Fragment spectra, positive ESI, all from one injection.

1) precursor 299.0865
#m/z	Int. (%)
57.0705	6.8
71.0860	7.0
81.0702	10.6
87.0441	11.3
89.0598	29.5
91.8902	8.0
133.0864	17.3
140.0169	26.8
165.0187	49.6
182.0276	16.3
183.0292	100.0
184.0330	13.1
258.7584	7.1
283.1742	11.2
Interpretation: Low-mass fragments fit 133.0864 C6H13O3+, 89.0598 C4H9O2+, 87.0441 C4H7O2+, 81.0702 C6H9+, 71.0860 C5H11+. Elutes at 3.6 min.

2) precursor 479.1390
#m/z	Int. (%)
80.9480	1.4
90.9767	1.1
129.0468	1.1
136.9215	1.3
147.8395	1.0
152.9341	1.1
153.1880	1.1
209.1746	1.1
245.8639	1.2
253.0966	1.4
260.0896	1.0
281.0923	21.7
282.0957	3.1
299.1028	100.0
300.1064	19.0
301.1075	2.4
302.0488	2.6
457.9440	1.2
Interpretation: Formula candidates: C24H23N4O5S+ 0.17. Elutes at 3.9 min.

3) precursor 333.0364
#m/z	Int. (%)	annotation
80.9483	1.9
90.9767	1.9
91.8896	2.6
108.0445	4.1	C6H6NO+
109.0525	40.0	C6H7NO+•
136.0398	2.2
140.0169	90.6	C6H6NOS+
141.0202	6.0
142.0124	3.5
149.0713	2.3
151.0631	30.4	C8H9NO2+•
152.0168	48.4	C7H6NOS+
152.0709	59.6
153.0203	3.4
153.0741	5.5
153.9781	3.0
163.1817	1.7
165.0244	3.0
175.9505	1.7
181.9732	12.0	C7H4NOS2+
182.0275	9.0	C8H8NO2S+
182.9814	2.6
183.9888	3.6
184.0595	2.1
291.0261	4.4	C13H11N2O2S2+ loss of C2H2O
302.1968	1.7
315.0265	7.4	C15H11N2O2S2+ loss of H2O
333.0365	100.0	precursor
Interpretation: Ion formula probably C15H13N2O3S2+. (p = 0.57). Elutes at 3.1 min.

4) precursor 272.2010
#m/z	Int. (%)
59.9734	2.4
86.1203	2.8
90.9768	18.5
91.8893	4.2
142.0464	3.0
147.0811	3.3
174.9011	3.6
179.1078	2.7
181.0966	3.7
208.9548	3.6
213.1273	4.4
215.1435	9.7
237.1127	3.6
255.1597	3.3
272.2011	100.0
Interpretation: Ion formula probably C18H26NO+. Another ion of the same compound would help confirm this. Elutes at 3.5 min.

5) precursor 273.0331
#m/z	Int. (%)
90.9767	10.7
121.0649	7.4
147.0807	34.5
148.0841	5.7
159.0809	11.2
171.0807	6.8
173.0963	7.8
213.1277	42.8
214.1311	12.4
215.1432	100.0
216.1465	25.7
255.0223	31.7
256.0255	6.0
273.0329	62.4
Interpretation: Mass differences fit H2O to 255.0223. Elutes at 3.2 min.

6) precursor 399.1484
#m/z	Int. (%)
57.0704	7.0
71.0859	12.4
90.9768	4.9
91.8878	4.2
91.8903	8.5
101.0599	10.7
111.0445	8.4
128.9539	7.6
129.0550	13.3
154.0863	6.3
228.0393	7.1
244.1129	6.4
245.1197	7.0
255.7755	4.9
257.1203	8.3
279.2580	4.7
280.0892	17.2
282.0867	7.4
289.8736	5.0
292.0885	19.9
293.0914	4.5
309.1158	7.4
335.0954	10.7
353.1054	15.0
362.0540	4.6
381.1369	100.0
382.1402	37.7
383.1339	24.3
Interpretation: Low-mass fragments fit 154.0863 C8H12NO2+, 129.0550 C6H9O3+, 111.0445 C6H7O2+, 101.0599 C5H9O2+, 71.0859 C5H11+, 57.0704 C4H9+. Elutes at 3.8 min.

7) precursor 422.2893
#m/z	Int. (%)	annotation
90.9768	8.3
91.8890	6.6
95.0855	6.4	C7H11+
147.1173	12.2	C11H15+
159.1174	6.8	C12H15+
185.1329	6.4	C14H17+
199.1492	7.9	C15H19+
209.1326	7.7	C16H17+
229.1590	6.6	C16H21O+
243.1384	12.9
277.2166	12.7	C18H29O2+
305.2268	33.0	C23H29+
306.2303	10.0
323.2374	40.5	C23H31O+ loss of CH9NO4
324.2404	18.3
333.2212	15.8	C24H29O+ loss of H11NO4
334.2232	6.0
341.2484	6.2	C23H33O2+ loss of CH7NO3
351.2322	100.0	C24H31O2+ loss of H9NO3
352.2361	27.1
369.2429	81.7	C24H33O3+ loss of 2 H2O + NH3
369.2653	6.0	C21H37O5+ loss of C3H3N
370.2463	27.7
377.0553	7.8
387.2532	70.6	C24H35O4+ loss of H2O + NH3
387.2749	6.5
388.2570	19.4
405.2643	22.5	C24H37O5+ loss of NH3
Interpretation: Tentatively 3a-7,12-diketo-cholanic-acid, CC(CCC(=O)O)C1CCC2C3C(=O)CC4CC(O)CCC4(C)C3CC(=O)C12C or a related isomer (C24H36O5, [M+NH4]+). Class: Steroids and steroid derivatives. (p = 0.64). Elutes at 3.8 min.
Structure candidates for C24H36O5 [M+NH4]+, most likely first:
3a-7,12-diketo-cholanic-acid, CC(CCC(=O)O)C1CCC2C3C(=O)CC4CC(O)CCC4(C)C3CC(=O)C12C 0.33
3alpha-Hydroxy-1,7-dioxo-5beta-cholan-24-oic Acid, CC(CCC(=O)O)C1CCC2C3C(=O)CC4CC(O)CC(=O)C4(C)C3CCC12C 0.05
CC(CCC(=O)O)C1CCC2C3CC(=O)C4CC(=O)CCC4(C)C3CC(O)C12C 0.03
other 0.59

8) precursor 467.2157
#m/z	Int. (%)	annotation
63.0335	4.7
87.0442	8.6	C4H7O2+
89.0598	55.3
91.8897	21.4
133.0864	26.4
142.9208	5.8
156.0769	16.7
219.1999	5.2
247.8664	6.5
265.0944	5.9	C14H14N2NaO2+
277.9451	5.9
277.9601	6.7
280.9971	6.7
303.7890	6.3
399.0461	7.1
399.7206	6.3
467.2154	100.0	precursor
Interpretation: Ion formula probably C24H32N2NaO6+. Another ion of the same compound would help confirm this. (p = 0.62). Elutes at 3.1 min.

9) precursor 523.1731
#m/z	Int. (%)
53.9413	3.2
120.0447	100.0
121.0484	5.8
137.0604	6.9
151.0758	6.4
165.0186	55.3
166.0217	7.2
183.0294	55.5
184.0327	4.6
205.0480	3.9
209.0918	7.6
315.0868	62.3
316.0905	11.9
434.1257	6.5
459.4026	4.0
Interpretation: Low-mass fragments fit 151.0758 C9H11O2+, 137.0604 C8H9O2+. Elutes at 3.7 min.

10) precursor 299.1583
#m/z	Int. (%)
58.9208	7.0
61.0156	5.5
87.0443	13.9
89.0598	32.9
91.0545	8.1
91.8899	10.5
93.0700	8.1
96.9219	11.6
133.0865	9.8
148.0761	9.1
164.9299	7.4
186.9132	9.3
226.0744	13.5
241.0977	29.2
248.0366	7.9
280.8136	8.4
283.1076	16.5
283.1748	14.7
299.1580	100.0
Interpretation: Low-mass fragments fit 133.0865 C6H13O3+, 93.0700 C7H9+, 91.0545 C7H7+, 89.0598 C4H9O2+, 87.0443 C4H7O2+. Elutes at 3.2 min.

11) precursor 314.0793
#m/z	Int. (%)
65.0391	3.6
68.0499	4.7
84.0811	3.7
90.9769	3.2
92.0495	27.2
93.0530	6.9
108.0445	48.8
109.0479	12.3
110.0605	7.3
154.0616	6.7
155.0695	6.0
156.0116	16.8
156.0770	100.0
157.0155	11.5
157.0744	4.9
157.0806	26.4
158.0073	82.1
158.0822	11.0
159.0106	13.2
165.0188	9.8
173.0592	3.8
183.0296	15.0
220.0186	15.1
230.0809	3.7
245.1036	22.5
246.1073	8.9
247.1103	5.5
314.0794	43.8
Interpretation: Low-mass fragments fit 156.0770 C6H10N3O2+, 154.0616 C6H8N3O2+, 110.0605 C6H8NO+, 108.0445 C6H6NO+, 92.0495 C6H6N+. Elutes at 3.4 min.

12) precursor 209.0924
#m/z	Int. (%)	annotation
59.0497	2.1
60.0813	2.7
70.0655	2.4
80.9481	8.7
84.9598	8.6
85.0286	1.7
87.0442	5.7	C4H7O2+
95.0858	1.7
105.0701	1.7
107.0858	3.8
109.1014	2.7
111.0444	1.7
120.0447	100.0	C7H6NO+ loss of C3H7NO2
121.0481	13.8
121.0652	1.9
133.1013	2.5
135.1174	2.4
139.1238	2.2
143.9971	4.2
146.0299	4.5
147.1176	1.9
149.0601	2.1
149.0959	1.7
151.0393	2.5
151.0757	2.5
163.0754	1.9
168.0769	2.9
192.1022	2.4
Interpretation: Ion formula probably C10H13N2O3+. The call may need more than this one scan. (p = 0.74). Elutes at 3.4 min.
Structure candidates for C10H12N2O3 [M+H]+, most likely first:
Allobarbital, C=CCC1(CC=C)C(=O)NC(=O)NC1=O 0.46
1,7-diazatricyclo[7.3.0.03,7]dodecane-2,6,8-trione, O=C1C2CCC(=O)N2C(=O)C2CCCN12 0.10
other 0.44

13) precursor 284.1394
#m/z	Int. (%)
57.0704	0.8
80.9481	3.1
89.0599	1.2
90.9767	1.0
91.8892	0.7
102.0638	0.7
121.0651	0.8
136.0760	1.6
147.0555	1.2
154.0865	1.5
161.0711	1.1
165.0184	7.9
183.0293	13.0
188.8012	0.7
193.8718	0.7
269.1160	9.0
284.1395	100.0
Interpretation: Low-mass fragments fit 136.0760 C8H10NO+, 121.0651 C8H9O+, 89.0599 C4H9O2+, 57.0704 C4H9+. Elutes at 3.1 min.

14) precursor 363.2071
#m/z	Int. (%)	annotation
79.0546	1.2
81.0702	3.5	C6H9+
82.0653	8.8	C5H8N+
90.9768	11.4
91.0543	1.2
91.8886	1.8
93.0700	1.4
105.0337	13.4	C7H5O+
107.0856	1.3
110.0967	38.9	C7H12N+
111.1001	3.5
115.0545	2.2	C9H7+
121.1016	2.1	C9H13+
154.0865	3.0	C8H12NO2+
158.9644	4.9
159.1164	1.4
193.1018	14.0	C15H13+
194.1060	1.3
236.1072	6.9	C16H14NO+
239.1796	1.3
247.2050	1.1
257.1897	1.5
265.2159	1.5
275.2005	8.4
293.2115	17.7
311.2220	4.7
312.2261	1.3
363.2071	100.0	precursor
Interpretation: Tentatively Solifenacin, O=C(OC1CN2CCC1CC2)N1CCc2ccccc2C1c1ccccc1 (C23H26N2O2, [M+H]+). Class: Tetrahydroisoquinolines. (p = 0.54). Elutes at 3.8 min.
Structure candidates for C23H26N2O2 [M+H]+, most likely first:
Solifenacin, O=C(OC1CN2CCC1CC2)N1CCc2ccccc2C1c1ccccc1 0.54
CCC1CC=NCC1OC(=O)N1CCc2ccccc2C1c1ccccc1 0.05
other 0.41

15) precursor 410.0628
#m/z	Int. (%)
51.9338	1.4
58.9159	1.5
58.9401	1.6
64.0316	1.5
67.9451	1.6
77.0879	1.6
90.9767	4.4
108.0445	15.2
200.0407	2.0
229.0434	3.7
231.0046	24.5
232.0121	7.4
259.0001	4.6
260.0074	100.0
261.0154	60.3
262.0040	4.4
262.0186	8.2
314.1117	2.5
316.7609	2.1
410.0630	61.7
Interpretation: Low-mass fragments fit 108.0445 C6H6NO+. Formula candidates: C14H17N3NaO8S+ 0.15. Elutes at 3.3 min.

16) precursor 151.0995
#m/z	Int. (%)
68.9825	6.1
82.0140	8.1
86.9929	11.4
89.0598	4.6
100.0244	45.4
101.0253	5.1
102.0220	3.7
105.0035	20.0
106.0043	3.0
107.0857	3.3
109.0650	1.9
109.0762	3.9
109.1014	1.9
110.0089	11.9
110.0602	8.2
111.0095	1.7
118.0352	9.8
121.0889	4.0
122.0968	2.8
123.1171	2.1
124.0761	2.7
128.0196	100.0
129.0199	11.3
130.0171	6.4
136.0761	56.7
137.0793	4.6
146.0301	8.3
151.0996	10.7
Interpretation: Low-mass fragments fit 136.0761 C8H10NO+, 110.0602 C6H8NO+. Elutes at 3.1 min.

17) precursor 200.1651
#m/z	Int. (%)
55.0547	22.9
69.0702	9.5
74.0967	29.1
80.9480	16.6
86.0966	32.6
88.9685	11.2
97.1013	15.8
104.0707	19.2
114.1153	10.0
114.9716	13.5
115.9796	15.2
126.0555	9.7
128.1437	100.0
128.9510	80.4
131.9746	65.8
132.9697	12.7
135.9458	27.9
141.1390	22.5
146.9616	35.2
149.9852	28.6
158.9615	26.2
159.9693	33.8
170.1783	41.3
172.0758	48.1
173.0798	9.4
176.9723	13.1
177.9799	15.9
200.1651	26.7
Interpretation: Ion formula probably C11H22NO2+. Some main peaks are unassigned, so the spectrum may be mixed. Elutes at 3.9 min.

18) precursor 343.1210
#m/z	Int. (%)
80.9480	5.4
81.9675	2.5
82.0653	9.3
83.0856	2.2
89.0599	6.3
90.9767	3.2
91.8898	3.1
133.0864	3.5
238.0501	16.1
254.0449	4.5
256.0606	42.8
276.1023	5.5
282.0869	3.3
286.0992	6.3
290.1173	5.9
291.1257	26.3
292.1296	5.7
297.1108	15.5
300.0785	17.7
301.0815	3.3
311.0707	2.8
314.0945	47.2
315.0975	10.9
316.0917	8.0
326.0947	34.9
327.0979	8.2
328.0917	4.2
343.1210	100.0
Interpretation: Mass differences fit NH3 to 326.0947. Low-mass fragments fit 133.0864 C6H13O3+, 89.0599 C4H9O2+, 82.0653 C5H8N+. Elutes at 3.1 min.

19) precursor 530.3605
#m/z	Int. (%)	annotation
62.9022	2.9
63.9367	3.6
65.0761	3.1
71.9503	3.4
85.1183	3.8
89.0598	8.5
110.0715	78.0	C5H8N3+
125.0335	3.7
133.0868	4.3
156.0770	100.0	C6H10N3O2+
157.0799	4.1
188.7742	4.0
197.8436	3.8
213.9066	3.8
235.0353	3.6
385.1832	4.1
512.3486	7.4	C30H46N3O4+ loss of H2O
530.3605	29.2	precursor
Interpretation: [M+H]+ of C30H47N3O5; probably His-CDCA, CC(CCC(=O)NC(Cc1cnc[nH]1)C(=O)O)C1CCC2C3C(O)CC4CC(O)CCC4(C)C3CCC12C or a near isomer. (p = 0.80). Elutes at 3.7 min.

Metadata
Source: Homo sapiens
Instrument: Q Exactive
Preparation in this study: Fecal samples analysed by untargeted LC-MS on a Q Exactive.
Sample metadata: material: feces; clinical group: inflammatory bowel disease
Title: IBD Stool Samples Metabolomics
Repository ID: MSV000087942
